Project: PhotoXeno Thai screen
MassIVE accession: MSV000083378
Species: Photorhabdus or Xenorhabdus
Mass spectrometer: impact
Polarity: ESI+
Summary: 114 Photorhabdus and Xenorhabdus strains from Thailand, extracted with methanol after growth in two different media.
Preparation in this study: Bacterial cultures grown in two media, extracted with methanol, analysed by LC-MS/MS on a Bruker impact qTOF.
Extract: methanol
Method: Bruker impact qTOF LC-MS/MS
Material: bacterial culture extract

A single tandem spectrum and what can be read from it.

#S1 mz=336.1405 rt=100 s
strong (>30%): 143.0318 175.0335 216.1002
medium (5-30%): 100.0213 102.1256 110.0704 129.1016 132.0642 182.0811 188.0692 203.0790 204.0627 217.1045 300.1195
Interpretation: Ion C15H23NNaO6+, likely [M+Na]+ of C15H23NO6; structure open. Another ion of the same compound would help confirm this. Estimated probability 0.88.
Annotated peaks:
102.1256 C6H16N+
132.0642 C5H10NO3+
175.0335 C8H8NaO3+
182.0811 C9H12NO3+
204.0627 C9H11NNaO3+
